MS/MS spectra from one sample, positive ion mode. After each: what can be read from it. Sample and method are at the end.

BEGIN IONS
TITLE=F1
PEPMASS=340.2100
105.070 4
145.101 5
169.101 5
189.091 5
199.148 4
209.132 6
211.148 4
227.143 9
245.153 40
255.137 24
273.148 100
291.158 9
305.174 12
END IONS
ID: Neutral losses: H2O + NH3 to 305.174. tR 484 s.

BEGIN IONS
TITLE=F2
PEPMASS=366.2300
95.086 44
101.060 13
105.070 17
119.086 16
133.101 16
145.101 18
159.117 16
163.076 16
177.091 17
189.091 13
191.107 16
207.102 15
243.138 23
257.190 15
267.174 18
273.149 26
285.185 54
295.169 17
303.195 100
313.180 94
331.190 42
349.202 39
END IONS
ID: Small ions: 159.117 C12H15+, 133.101 C10H13+, 119.086 C9H11+, 105.070 C8H9+, 101.060 C5H9O2+, 95.086 C7H11+. tR 486 s.

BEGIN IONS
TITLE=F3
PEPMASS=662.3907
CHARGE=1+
227.143 4 C16H19O+
245.154 24 C16H21O2+
255.138 16 C17H19O2+
273.149 100 C17H21O3+
291.159 19 C17H23O4+
305.175 35 C18H25O4+
323.186 35 C18H27O5+
END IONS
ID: Ion formula probably C36H56NO10+. (p = 0.55). tR 486 s.

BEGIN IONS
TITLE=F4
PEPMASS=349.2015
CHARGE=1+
81.070 21 C6H9+
95.086 28 C7H11+
101.060 18 C5H9O2+
105.070 22 C8H9+
107.086 20 C8H11+
109.101 37 C8H13+
119.086 20 C9H11+
131.086 19
143.086 20 C11H11+
145.101 27
159.117 18 C12H15+
161.096 21 C11H13O+
189.091 26 C12H13O2+
272.083 21
285.091 68
287.107 100
289.086 67
299.200 23
313.180 32 C20H25O3+ loss of 2 H2O
331.097 42
331.190 21 C20H27O4+ loss of H2O
349.199 25 C20H29O5+ precursor
END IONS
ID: C20H29O5+; most likely C20H28O5 as [M+H]+. No structure assigned. (p = 0.82). tR 499 s.

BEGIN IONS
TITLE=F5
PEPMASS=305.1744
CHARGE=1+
129.018 100 C5H5O4+
139.003 8
145.101 4
147.029 9
157.013 14
157.101 4 C12H13+
185.081 30 C9H13O4+
185.133 4 C14H17+
195.117 4 C15H15+
199.148 4 C15H19+
209.133 7 C16H17+ loss of C2H8O4
213.127 6 C15H17O+ loss of C3H8O3
227.143 11 C16H19O+ loss of C2H6O3
245.154 5 C16H21O2+ loss of C2H4O2
255.138 10 C17H19O2+ loss of CH6O2
273.149 16 C17H21O3+ loss of CH4O
287.164 6 C18H23O3+ loss of H2O
305.175 11 C18H25O4+ precursor
END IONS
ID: Ion formula probably C18H25O4+. This scan alone may not settle the call. (p = 0.86). tR 508 s.

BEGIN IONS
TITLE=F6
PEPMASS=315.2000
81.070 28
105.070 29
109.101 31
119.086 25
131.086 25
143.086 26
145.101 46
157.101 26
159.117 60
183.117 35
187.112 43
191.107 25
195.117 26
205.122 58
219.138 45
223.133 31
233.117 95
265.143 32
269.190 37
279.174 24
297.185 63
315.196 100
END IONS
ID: Small ions: 109.101 C8H13+, 105.070 C8H9+, 81.070 C6H9+. tR 508 s.

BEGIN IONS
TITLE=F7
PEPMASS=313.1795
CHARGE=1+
95.086 18 C7H11+
105.070 23 C8H9+
107.086 19 C8H11+
119.086 22 C9H11+
123.080 16 C8H11O+
131.086 27
133.101 16 C10H13+
143.086 34 C11H11+
145.101 28
157.101 21 C12H13+
159.117 22 C12H15+
169.101 16 C13H13+
171.117 29 C13H15+
183.117 22 C14H15+
199.112 22 C14H15O+
203.107 18 C13H15O2+
217.123 17 C14H17O2+ loss of C6H8O
221.153 16 C14H21O2+ loss of C6H4O
255.175 17 C18H23O+ loss of C2H2O2
267.174 35 C19H23O+ loss of CH2O2
295.168 38
313.179 100 C20H25O3+ precursor
END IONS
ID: Ion formula C20H25O3+; adduct and structure open. Possibly formed in the source. (p = 1.00). tR 510 s.

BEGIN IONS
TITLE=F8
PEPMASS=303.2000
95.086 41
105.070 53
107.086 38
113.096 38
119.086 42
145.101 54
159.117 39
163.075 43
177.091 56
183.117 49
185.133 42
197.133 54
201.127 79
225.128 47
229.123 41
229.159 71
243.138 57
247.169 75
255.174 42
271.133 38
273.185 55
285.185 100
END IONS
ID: Reads as calcium adduct ion (CaC18H31O+). (p = 0.53). tR 517 s.

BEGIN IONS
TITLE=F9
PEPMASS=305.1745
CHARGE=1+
105.070 8 C8H9+
107.085 11 C8H11+
119.086 9 C9H11+
129.018 100 C5H5O4+
131.085 8
143.086 10 C11H11+
145.101 12
157.101 11 C12H13+
159.117 10 C12H15+
185.081 39 C9H13O4+
185.132 12 C14H17+
195.117 8 C15H15+
199.148 13 C15H19+
209.133 13 C16H17+ loss of C2H8O4
213.127 11 C15H17O+ loss of C3H8O3
217.159 8 C15H21O+ loss of C3H4O3
227.143 23 C16H19O+ loss of C2H6O3
245.154 10 C16H21O2+ loss of C2H4O2
255.138 15 C17H19O2+ loss of CH6O2
273.149 25 C17H21O3+ loss of CH4O
287.164 8 C18H23O3+ loss of H2O
305.174 10 C18H25O4+ precursor
END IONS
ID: Ion formula probably C18H25O4+. This scan alone may not settle the call. (p = 0.72). tR 529 s.

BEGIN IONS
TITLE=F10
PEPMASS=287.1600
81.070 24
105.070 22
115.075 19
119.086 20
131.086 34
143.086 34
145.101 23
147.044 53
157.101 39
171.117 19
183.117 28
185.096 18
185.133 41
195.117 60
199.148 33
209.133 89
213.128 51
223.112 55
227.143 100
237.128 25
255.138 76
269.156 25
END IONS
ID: Small ions: 119.086 C9H11+, 115.075 C6H11O2+, 105.070 C8H9+, 81.070 C6H9+. tR 530 s.

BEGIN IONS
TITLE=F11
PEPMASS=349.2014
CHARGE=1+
93.070 23 C7H9+
95.086 24 C7H11+
105.070 26 C8H9+
107.086 23 C8H11+
109.101 36 C8H13+
119.086 25 C9H11+
131.086 22
145.101 25
157.086 23 C8H13O3+
157.101 24 C12H13+
159.081 27 C11H11O+
183.117 38 C14H15+
197.133 38 C15H17+
211.112 100
225.128 65
253.123 25 C17H17O2+ loss of C3H12O3
257.154 28 C17H21O2+ loss of C3H8O3
285.149 35 C18H21O3+ loss of C2H8O2
285.185 24 C19H25O2+ loss of CH2O2 + H2O
313.180 24 C20H25O3+ loss of 2 H2O
331.191 27 C20H27O4+ loss of H2O
349.201 40 C20H29O5+ precursor
END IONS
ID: Ion formula probably C20H29O5+. (p = 0.84). tR 531 s.

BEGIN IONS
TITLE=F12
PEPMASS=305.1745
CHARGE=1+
105.070 15 C8H9+
115.075 16 C6H11O2+
119.086 9 C9H11+
129.018 100 C5H5O4+
131.086 15
143.086 13 C11H11+
145.101 10
157.101 14 C12H13+
171.081 11 C12H11O+
185.081 37 C9H13O4+
185.132 13 C14H17+
195.117 10 C15H15+
199.148 14 C15H19+
209.133 16 C16H17+ loss of C2H8O4
213.127 12 C15H17O+ loss of C3H8O3
217.086 9 C13H13O3+ loss of C5H12O
227.143 28 C16H19O+ loss of C2H6O3
245.154 18 C16H21O2+ loss of C2H4O2
255.138 21 C17H19O2+ loss of CH6O2
273.148 26
287.164 18 C18H23O3+ loss of H2O
305.174 19 C18H25O4+ precursor
END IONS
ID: Ion formula C18H25O4+; adduct and structure open. This scan alone may not settle the call. (p = 0.90). tR 535 s.

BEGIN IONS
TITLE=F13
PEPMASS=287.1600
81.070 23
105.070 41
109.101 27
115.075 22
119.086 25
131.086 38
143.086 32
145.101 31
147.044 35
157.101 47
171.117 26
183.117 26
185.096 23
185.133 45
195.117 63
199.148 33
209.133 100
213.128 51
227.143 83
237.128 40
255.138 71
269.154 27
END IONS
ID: Small ions: 119.086 C9H11+, 115.075 C6H11O2+, 109.101 C8H13+, 105.070 C8H9+, 81.070 C6H9+. tR 536 s.

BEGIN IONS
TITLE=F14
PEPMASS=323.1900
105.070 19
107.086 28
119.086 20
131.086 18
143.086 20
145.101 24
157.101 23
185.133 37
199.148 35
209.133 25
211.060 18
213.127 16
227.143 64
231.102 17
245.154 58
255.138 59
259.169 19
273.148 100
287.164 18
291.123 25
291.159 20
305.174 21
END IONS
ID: Small ions: 157.101 C12H13+, 143.086 C11H11+, 119.086 C9H11+, 107.086 C8H11+, 105.070 C8H9+. tR 541 s.

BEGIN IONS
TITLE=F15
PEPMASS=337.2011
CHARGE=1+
81.070 43 C6H9+
93.070 34 C7H9+
105.070 49 C8H9+
119.086 39 C9H11+
131.086 61
143.086 44 C11H11+
145.101 36
147.080 32 C10H11O+
157.101 46 C12H13+
183.117 63 C14H15+
185.133 71 C14H17+
199.148 55 C15H19+
209.133 55 C16H17+
213.128 36
227.143 100 C16H19O+
229.123 36
245.154 41 C16H21O2+ loss of C3H8O3
255.138 56 C17H19O2+ loss of C2H10O3
259.169 36 C17H23O2+ loss of C2H6O3
273.148 39 C17H21O3+ loss of C2H8O2
287.164 34 C18H23O3+ loss of CH6O2
305.174 43 C18H25O4+ loss of CH4O
END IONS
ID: C19H29O5+; most likely C19H28O5 as [M+H]+. No structure assigned. (p = 0.85). tR 547 s.

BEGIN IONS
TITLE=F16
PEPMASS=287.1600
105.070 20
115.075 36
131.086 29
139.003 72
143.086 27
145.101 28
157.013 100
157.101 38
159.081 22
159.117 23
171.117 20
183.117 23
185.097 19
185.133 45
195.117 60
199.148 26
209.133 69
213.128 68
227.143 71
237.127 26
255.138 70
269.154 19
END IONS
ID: Small ions: 159.117 C12H15+, 157.013 C6H5O5+, 115.075 C6H11O2+, 105.070 C8H9+. tR 553 s.

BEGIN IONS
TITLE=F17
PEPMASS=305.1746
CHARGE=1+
105.070 18 C8H9+
115.075 28 C6H11O2+
129.018 100 C5H5O4+
131.086 26
143.086 26 C11H11+
145.101 22
147.080 15 C10H11O+
157.101 30 C12H13+
183.117 22 C14H15+
185.081 37 C9H13O4+
185.133 60 C14H17+
195.117 29 C15H15+
199.148 29 C15H19+
209.133 48 C16H17+ loss of C2H8O4
213.127 33 C15H17O+ loss of C3H8O3
227.143 89 C16H19O+ loss of C2H6O3
237.128 15 C17H17O+ loss of CH8O3
245.154 22 C16H21O2+ loss of C2H4O2
255.138 45 C17H19O2+ loss of CH6O2
273.148 42 C17H21O3+ loss of CH4O
287.164 29 C18H23O3+ loss of H2O
305.174 35 C18H25O4+ precursor
END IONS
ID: Ion formula C18H25O4+; adduct and structure open. This scan alone may not settle the call. (p = 0.96). tR 557 s.

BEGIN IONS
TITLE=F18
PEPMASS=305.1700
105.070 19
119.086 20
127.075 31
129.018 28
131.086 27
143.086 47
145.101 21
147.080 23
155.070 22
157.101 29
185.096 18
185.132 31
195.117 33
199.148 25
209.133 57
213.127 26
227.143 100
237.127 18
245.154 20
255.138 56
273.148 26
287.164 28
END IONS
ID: Small ions: 157.101 C12H13+, 155.070 C8H11O3+, 143.086 C11H11+, 129.018 C5H5O4+, 127.075 C7H11O2+, 119.086 C9H11+, 105.070 C8H9+. tR 562 s.

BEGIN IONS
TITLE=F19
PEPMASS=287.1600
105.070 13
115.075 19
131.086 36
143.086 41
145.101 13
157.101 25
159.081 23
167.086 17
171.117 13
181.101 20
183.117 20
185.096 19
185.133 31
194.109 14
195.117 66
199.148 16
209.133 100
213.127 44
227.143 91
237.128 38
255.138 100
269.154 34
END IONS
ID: Small ions: 115.075 C6H11O2+, 105.070 C8H9+. tR 563 s.

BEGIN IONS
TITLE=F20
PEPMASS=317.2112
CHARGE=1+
81.070 48 C6H9+
93.070 32 C7H9+
95.086 38 C7H11+
105.070 46 C8H9+
107.086 38 C8H11+
109.101 63 C8H13+
119.086 42 C9H11+
131.086 34
133.101 36 C10H13+
143.086 35 C11H11+
145.101 48
157.101 44 C12H13+
159.117 40 C12H15+
171.117 34 C13H15+
173.133 32 C13H17+
183.117 37 C14H15+
197.133 42 C15H17+
201.128 34 C14H17O+
243.138 37 C16H19O2+ loss of C4H10O
285.148 54
299.200 66
317.210 100 C20H29O3+ precursor
END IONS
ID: Ion formula C20H29O3+; adduct and structure open. (p = 1.00). tR 566 s.

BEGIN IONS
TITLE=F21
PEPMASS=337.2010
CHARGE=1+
105.070 17 C8H9+
115.075 23 C6H11O2+
119.086 15 C9H11+
131.086 24
133.065 29 C9H9O+
143.086 20 C11H11+
145.101 18
157.101 26 C12H13+
177.091 23 C11H13O2+
185.097 15 C13H13O+
185.133 41 C14H17+
199.148 35 C15H19+
209.133 70 C16H17+
213.128 18
227.143 100 C16H19O+
245.154 31 C16H21O2+ loss of C3H8O3
255.138 51 C17H19O2+ loss of C2H10O3
259.169 35 C17H23O2+ loss of C2H6O3
273.149 21 C17H21O3+ loss of C2H8O2
287.164 36 C18H23O3+ loss of CH6O2
305.175 23 C18H25O4+ loss of CH4O
337.201 31 C19H29O5+ precursor
END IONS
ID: C19H29O5+; most likely C19H28O5 as [M+H]+. No structure assigned. (p = 0.83). tR 569 s.

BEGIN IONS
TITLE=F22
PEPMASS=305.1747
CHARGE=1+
105.070 9 C8H9+
115.075 9 C6H11O2+
119.086 9 C9H11+
129.018 100 C5H5O4+
131.086 12
143.086 20 C11H11+
145.101 8
147.081 11 C10H11O+
157.101 12 C12H13+
185.081 41 C9H13O4+
185.133 12 C14H17+
195.117 13 C15H15+
199.148 13 C15H19+
209.133 21 C16H17+ loss of C2H8O4
213.128 10 C15H17O+ loss of C3H8O3
227.143 38 C16H19O+ loss of C2H6O3
237.127 8 C17H17O+ loss of CH8O3
245.154 11 C16H21O2+ loss of C2H4O2
255.138 24 C17H19O2+ loss of CH6O2
273.149 16 C17H21O3+ loss of CH4O
287.164 10 C18H23O3+ loss of H2O
305.175 8 C18H25O4+ precursor
END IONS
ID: Ion formula C18H25O4+; adduct and structure open. This scan alone may not settle the call. (p = 0.97). tR 573 s.

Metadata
Source given for the study: environmental samples
Acquired on: Q Exactive
Preparation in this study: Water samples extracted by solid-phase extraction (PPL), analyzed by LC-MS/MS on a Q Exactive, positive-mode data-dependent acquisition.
Setting: coral reef, Moorea
Extract: solid-phase extraction (PPL)
Material: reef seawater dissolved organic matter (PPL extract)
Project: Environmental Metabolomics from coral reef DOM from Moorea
